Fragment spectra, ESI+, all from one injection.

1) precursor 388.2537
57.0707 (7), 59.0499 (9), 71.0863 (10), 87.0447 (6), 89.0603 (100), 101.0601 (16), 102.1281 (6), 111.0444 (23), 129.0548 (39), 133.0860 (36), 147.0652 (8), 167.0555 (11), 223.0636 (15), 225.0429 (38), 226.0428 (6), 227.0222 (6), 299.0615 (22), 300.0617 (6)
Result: Fragments with one fitting formula: 129.0548 C6H9O3+, 111.0444 C6H7O2+, 101.0601 C5H9O2+, 89.0603 C4H9O2+, 71.0863 C5H11+. Commonly read as 89.0603 (polyethylene glycol unit), though other structures fit. It comes off at 64.6 min.

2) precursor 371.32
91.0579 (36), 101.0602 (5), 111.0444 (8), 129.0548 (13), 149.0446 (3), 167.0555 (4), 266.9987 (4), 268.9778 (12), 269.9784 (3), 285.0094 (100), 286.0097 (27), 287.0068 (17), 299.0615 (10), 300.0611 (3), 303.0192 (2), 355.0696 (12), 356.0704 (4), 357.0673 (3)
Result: Likely siloxane background ion. (p = 0.95). It comes off at 64.6 min.

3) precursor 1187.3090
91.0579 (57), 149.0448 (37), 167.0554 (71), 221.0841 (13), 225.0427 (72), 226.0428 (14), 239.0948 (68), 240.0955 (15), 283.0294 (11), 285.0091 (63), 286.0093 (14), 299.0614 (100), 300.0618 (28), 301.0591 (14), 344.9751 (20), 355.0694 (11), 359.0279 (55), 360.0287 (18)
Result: Likely siloxane background ion. (p = 0.95). It comes off at 64.6 min.

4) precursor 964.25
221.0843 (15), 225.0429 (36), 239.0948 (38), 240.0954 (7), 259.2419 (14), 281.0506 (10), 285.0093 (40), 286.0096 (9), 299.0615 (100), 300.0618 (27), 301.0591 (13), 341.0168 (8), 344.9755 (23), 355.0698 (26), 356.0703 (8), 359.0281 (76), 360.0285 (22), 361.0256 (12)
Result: Likely siloxane background ion. (p = 0.95). It comes off at 64.6 min.

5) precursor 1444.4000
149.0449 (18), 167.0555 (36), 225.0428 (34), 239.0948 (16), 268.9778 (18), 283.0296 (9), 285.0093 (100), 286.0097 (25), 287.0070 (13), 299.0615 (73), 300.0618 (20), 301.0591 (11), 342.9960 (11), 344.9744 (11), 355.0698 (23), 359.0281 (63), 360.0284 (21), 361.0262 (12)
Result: Likely siloxane background ion. (p = 0.95). It comes off at 64.6 min.

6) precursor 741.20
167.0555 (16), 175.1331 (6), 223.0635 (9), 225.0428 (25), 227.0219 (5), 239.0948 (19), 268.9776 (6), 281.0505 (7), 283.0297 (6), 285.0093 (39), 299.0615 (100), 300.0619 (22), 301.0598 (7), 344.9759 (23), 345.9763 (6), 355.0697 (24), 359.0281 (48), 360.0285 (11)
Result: Likely siloxane background ion. (p = 0.95). It comes off at 64.7 min.

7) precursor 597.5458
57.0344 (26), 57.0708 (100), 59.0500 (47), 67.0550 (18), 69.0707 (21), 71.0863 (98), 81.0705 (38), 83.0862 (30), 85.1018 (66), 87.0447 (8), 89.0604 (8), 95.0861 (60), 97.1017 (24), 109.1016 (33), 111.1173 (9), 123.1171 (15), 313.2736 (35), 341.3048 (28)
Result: Fragments with one fitting formula: 95.0861 C7H11+, 85.1018 C6H13+, 81.0705 C6H9+, 71.0863 C5H11+, 59.0500 C3H7O+. It comes off at 64.7 min.

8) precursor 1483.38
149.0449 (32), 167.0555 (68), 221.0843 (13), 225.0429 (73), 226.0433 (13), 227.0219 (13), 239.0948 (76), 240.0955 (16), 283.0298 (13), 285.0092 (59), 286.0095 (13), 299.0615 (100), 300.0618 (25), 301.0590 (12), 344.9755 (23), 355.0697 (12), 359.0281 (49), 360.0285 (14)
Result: Likely siloxane background ion. (p = 0.95). It comes off at 64.7 min.

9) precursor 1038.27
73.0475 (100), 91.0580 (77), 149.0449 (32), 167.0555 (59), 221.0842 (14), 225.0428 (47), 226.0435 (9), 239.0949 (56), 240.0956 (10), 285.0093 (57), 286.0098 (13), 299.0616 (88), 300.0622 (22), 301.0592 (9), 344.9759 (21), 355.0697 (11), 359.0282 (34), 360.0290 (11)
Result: Likely siloxane background ion. (p = 0.95). It comes off at 64.7 min.

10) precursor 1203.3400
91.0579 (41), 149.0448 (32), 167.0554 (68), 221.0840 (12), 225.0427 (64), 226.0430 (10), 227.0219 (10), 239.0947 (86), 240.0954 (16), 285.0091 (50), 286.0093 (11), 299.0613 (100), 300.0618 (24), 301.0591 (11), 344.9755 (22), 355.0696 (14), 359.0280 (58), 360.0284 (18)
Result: Likely siloxane background ion. (p = 0.95). It comes off at 64.7 min.

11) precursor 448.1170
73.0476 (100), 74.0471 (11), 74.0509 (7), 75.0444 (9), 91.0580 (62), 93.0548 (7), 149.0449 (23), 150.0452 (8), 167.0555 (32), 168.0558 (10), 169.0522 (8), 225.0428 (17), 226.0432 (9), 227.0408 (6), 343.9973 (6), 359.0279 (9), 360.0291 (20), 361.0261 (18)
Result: Fragments with one fitting formula: 168.0558 C10H6N3+, 93.0548 C3H9O3+, 75.0444 C3H7O2+. It comes off at 64.7 min.

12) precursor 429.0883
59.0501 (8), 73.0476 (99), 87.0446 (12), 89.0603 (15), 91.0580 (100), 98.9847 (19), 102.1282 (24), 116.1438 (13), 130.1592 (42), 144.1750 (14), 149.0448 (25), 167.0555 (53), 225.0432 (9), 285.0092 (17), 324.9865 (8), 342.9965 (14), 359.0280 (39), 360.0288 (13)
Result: Likely metal adduct ion. (p = 0.97). It comes off at 64.7 min.

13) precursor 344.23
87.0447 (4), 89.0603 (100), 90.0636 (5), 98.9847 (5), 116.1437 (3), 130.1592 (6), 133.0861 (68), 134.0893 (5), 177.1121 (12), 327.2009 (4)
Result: Fragments with one fitting formula: 130.1592 C8H20N+, 89.0603 C4H9O2+. Commonly read as 89.0603 (polyethylene glycol unit), though other structures fit. It comes off at 64.7 min.

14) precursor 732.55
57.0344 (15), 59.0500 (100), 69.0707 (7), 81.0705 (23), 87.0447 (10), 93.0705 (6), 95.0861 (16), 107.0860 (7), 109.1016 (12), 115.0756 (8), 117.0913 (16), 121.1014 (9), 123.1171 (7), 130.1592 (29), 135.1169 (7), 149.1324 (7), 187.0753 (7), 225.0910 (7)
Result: Fragments with one fitting formula: 130.1592 C8H20N+, 117.0913 C6H13O2+, 95.0861 C7H11+, 81.0705 C6H9+, 59.0500 C3H7O+. It comes off at 64.7 min.

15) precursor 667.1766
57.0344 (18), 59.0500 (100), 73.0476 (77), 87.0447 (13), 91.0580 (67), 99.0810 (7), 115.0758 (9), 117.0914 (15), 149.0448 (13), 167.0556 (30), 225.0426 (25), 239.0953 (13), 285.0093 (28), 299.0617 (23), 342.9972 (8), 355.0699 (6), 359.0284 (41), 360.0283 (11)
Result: Likely siloxane background ion. (p = 0.95). It comes off at 64.8 min.

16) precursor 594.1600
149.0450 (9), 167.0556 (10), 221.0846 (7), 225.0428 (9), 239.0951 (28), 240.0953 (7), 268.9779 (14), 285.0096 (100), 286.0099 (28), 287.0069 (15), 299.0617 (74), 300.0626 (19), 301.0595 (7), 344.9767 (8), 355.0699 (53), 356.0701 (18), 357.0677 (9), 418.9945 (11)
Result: Likely siloxane background ion. (p = 0.95). It comes off at 64.8 min.

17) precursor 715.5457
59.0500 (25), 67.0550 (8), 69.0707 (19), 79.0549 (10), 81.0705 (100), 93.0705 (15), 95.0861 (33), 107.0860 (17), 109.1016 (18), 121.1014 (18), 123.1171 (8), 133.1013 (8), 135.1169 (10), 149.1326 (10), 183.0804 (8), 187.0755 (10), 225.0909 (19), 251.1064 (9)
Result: Fragments with one fitting formula: 109.1016 C8H13+, 95.0861 C7H11+, 81.0705 C6H9+, 69.0707 C5H9+, 59.0500 C3H7O+. It comes off at 64.8 min.

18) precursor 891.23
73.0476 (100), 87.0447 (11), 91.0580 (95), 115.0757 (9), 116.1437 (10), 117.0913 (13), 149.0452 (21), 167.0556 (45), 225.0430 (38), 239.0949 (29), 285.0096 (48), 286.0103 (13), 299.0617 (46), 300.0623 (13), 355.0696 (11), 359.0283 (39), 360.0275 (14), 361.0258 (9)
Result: Likely siloxane background ion. (p = 0.95). It comes off at 64.8 min.

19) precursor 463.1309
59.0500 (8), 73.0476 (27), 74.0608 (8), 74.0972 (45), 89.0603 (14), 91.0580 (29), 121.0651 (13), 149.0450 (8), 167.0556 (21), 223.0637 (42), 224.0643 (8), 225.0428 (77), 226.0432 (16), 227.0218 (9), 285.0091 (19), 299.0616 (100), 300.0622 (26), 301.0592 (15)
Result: Fragments with one fitting formula: 149.0450 C5H9O5+, 121.0651 C8H9O+, 89.0603 C4H9O2+, 74.0972 C4H12N+, 74.0608 C3H8NO+. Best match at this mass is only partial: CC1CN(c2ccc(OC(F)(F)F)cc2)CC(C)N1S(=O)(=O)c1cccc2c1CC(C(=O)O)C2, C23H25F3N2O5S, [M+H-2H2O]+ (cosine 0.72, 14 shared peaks). It comes off at 64.8 min.

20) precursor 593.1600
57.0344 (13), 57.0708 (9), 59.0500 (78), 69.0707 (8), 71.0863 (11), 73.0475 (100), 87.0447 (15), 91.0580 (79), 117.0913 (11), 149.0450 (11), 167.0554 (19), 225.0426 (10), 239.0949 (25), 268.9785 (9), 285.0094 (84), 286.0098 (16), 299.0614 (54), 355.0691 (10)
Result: Likely siloxane background ion. (p = 0.95). It comes off at 64.8 min.

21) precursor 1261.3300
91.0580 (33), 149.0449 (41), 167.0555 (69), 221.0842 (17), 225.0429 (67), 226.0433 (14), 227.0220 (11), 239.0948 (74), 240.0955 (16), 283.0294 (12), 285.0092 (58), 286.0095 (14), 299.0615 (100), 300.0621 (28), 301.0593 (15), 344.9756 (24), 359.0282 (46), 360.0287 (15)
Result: Likely siloxane background ion. (p = 0.95). It comes off at 64.8 min.

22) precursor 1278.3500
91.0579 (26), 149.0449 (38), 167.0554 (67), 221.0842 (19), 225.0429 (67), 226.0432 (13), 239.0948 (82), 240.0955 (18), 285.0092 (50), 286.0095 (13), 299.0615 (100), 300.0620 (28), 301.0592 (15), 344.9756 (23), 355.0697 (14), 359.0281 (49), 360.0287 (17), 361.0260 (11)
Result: Likely siloxane background ion. (p = 0.95). It comes off at 64.8 min.

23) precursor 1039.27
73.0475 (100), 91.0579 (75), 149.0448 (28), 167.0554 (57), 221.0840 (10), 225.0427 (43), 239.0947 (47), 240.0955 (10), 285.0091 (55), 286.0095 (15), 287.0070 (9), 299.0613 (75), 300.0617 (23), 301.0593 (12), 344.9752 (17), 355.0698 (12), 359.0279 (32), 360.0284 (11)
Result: Likely siloxane background ion. (p = 0.95). It comes off at 64.9 min.

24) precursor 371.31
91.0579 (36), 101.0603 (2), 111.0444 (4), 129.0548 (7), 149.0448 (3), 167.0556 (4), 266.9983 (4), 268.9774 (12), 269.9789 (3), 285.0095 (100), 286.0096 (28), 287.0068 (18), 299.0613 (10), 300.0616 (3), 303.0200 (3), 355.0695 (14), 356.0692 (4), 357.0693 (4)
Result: Likely siloxane background ion. (p = 0.95). It comes off at 64.9 min.

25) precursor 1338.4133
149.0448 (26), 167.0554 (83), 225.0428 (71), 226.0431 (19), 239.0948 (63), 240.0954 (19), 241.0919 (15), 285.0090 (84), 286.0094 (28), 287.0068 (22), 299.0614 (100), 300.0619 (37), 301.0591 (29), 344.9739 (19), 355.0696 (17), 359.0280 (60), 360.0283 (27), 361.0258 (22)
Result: Likely siloxane background ion. (p = 0.95). It comes off at 64.9 min.

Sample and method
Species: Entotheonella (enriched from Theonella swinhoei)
Instrument: Q Exactive
Preparation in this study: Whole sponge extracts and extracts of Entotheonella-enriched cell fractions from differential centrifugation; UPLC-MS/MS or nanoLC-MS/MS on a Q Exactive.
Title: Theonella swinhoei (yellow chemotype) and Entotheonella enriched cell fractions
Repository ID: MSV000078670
